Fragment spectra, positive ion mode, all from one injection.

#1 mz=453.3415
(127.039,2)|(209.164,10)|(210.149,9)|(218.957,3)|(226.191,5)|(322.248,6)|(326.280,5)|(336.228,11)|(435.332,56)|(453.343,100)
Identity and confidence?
[M+H]+ of C24H44N4O4; best candidate, uncertain: O=C1CCCCC(=O)NCCCCCCNC(=O)CCCCC(=O)NCCCCCCN1. RT = 394 s.
Annotated peaks: 127.039 C6H7O3+; 209.164 C12H21N2O+; 210.149 C12H20NO2+; 226.191 C12H24N3O+; 322.248 C18H32N3O2+; 326.280 C18H36N3O2+; 336.228 C18H30N3O3+; 435.332 C24H43N4O3+ (loss of H2O); 453.343 C24H45N4O4+ precursor
Structure candidates for C24H44N4O4 [M+H]+, most likely first: O=C1CCCCC(=O)NCCCCCCNC(=O)CCCCC(=O)NCCCCCCN1 (62%); O=C1CCCCCNC(=O)CCCCCNC(=O)CCCCCNC(=O)CCCCCN1 (8%); none of these (30%)

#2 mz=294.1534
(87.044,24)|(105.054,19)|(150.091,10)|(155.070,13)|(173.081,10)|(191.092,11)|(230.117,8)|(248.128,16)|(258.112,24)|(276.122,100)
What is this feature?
Composition C12H24NO7+; not identified further. This ion alone may not settle the call. RT = 394 s

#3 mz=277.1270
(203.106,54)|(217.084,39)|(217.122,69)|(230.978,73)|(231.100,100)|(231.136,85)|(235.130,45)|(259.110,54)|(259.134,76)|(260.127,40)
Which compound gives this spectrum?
Composition C12H21O7+; not identified further. This ion alone may not settle the call. RT = 394 s

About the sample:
Source given for the study: environmental samples
Mass spectrometer: LTQ Orbitrap Elite
Study design: Bulk seawater dissolved organic matter from a diatom bloom time series (SeaScape2019 Bloom 1+2) was profiled by non-targeted metabolomics. Samples were collected on successive days, with blanks and QC runs.
Preparation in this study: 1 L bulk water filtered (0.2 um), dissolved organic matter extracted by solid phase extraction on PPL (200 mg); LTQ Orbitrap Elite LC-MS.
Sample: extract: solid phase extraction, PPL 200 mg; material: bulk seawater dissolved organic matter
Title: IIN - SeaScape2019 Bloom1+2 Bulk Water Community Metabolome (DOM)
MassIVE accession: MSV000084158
